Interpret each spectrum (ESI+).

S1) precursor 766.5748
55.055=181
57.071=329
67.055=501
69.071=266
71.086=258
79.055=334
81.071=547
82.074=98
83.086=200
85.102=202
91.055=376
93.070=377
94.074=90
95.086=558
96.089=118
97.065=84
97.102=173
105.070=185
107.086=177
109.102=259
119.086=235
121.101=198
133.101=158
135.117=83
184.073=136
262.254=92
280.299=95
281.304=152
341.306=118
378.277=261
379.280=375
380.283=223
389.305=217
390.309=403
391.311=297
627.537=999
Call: Ion formula probably C44H81NO7P+. This scan alone may not settle the call. Confidence 0.65. Elutes at 19.1 min.

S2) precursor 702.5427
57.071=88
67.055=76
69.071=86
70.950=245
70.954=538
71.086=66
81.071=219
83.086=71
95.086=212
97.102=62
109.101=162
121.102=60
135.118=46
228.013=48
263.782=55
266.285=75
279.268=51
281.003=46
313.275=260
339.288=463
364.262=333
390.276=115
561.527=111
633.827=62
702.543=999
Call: Neutral losses: C2H8NO4P to 561.527. Composition C39H77NO7P+; not identified further. Class: Glycerophospholipids. Confidence 1.00. Elutes at 19.3 min.

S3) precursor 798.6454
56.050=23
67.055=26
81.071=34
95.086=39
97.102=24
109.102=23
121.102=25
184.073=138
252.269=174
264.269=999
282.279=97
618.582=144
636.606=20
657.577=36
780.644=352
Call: A weak lead: HexCer 40:2;O3, C46H87NO9, [M+H]+. Confidence 0.89. Elutes at 19.0 min.

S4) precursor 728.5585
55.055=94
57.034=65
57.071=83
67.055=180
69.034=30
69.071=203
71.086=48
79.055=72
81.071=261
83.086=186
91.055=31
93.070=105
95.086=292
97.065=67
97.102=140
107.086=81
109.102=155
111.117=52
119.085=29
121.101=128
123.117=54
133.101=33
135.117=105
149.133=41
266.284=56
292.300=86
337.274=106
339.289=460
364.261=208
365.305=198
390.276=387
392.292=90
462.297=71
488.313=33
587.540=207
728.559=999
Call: Composition C41H79NO7P+; not identified further. Class: Glycerophospholipids. Confidence 1.00. Elutes at 19.1 min.

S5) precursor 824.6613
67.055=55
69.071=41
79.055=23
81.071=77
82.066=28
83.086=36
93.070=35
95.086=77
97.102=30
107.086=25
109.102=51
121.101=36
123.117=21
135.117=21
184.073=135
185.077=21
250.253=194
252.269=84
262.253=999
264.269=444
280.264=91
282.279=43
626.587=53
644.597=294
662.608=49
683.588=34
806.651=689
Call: Likely formula C48H89NO9 ([M+H]+, ion C48H90NO9+). Class: Sphingolipids. Confidence 0.95. Elutes at 19.1 min.

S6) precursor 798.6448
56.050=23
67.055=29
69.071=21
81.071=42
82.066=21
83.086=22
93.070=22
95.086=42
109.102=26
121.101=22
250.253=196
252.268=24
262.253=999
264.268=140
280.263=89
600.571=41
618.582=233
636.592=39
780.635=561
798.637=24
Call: A weak lead: HexCer 40:2;O3, C46H87NO9, [M+H]+. Confidence 0.58. Elutes at 19.1 min.

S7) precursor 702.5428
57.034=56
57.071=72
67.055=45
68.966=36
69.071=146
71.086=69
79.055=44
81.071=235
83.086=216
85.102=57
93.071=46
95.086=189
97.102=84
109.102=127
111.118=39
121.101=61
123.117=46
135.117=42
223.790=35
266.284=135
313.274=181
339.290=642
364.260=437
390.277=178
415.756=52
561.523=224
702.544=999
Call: Probably PE O-34:2, C39H76NO7P, as [M+H]+. Confidence 0.90. Elutes at 19.0 min.

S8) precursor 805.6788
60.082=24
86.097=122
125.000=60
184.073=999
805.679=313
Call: Likely formula C45H93N2O7P ([M+H]+, ion C45H94N2O7P+). Confidence 0.84. Elutes at 19.4 min.

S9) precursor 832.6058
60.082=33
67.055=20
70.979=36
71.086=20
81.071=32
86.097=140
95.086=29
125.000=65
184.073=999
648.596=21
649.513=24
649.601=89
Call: Probably PS 39:1, C45H86NO10P, as [M+H]+. This scan alone may not settle the call. Confidence 0.72. Elutes at 19.3 min.

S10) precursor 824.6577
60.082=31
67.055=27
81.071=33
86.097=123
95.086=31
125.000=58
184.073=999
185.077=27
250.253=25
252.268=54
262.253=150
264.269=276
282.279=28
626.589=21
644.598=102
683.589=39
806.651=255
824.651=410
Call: Neutral losses: H2O to 806.651, C6H12O6 to 644.598. By mass alone: 86.097 C5H12N+. No confident formula. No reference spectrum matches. Elutes at 19.3 min.

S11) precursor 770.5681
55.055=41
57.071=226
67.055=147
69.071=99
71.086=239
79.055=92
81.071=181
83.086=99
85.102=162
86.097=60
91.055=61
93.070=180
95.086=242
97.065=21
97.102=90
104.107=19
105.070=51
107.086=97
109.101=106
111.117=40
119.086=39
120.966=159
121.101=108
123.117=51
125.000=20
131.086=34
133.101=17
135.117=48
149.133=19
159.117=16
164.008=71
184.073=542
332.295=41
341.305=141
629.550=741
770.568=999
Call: Neutral losses: C2H8NO4P to 629.550. Composition C43H81NO8P+; not identified further. Class: Glycerophospholipids. Confidence 1.00. Elutes at 19.2 min.

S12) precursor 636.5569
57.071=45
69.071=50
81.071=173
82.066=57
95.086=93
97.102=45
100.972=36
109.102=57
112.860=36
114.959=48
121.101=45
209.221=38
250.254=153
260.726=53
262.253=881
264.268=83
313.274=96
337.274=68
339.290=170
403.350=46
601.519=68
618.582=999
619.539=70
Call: Ion formula probably C39H74NO5+. Elutes at 19.2 min.

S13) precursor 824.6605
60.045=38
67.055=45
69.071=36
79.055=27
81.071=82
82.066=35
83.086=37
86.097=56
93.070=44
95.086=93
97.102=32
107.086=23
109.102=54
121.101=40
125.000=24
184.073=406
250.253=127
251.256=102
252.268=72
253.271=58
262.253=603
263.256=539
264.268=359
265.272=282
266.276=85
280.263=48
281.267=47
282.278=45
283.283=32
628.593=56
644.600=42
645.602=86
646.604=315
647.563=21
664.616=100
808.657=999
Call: By mass alone: 109.102 C8H13+, 95.086 C7H11+, 86.097 C5H12N+, 81.071 C6H9+. No confident formula. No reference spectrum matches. Elutes at 19.1 min.

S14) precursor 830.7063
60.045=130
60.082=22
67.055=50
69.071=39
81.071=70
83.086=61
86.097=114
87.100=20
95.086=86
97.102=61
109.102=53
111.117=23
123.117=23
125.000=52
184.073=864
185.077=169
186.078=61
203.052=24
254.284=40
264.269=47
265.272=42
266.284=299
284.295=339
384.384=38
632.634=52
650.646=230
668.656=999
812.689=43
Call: Neutral losses: C6H10O5 to 668.656, C6H12O6 to 650.646. By mass alone: 109.102 C8H13+, 97.102 C7H13+, 95.086 C7H11+, 86.097 C5H12N+, 83.086 C6H11+, 81.071 C6H9+, 60.045 C2H6NO+. No confident formula. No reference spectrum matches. Elutes at 19.3 min.

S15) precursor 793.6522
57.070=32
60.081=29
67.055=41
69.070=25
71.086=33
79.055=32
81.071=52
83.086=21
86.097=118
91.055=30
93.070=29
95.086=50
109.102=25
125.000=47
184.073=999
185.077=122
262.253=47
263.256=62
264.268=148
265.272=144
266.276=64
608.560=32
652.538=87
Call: By mass alone: 95.086 C7H11+, 86.097 C5H12N+, 81.071 C6H9+. No confident formula. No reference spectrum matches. Elutes at 19.3 min.

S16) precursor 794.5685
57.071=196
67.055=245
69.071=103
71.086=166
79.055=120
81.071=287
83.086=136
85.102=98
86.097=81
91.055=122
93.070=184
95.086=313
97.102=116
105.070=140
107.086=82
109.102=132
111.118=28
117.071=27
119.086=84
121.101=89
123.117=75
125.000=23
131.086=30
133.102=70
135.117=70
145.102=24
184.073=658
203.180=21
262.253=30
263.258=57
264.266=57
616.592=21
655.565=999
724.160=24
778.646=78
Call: Ion formula probably C45H81NO8P+. Confidence 0.76. Elutes at 19.0 min.

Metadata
Organism: Mus musculus
Mass spectrometer: Q Exactive
Run details: genotype: wild type; method: reverse phase LC, Q Exactive, positive mode; extract: chloroform lipid extract, 3x diluted; material: whole brain
Study: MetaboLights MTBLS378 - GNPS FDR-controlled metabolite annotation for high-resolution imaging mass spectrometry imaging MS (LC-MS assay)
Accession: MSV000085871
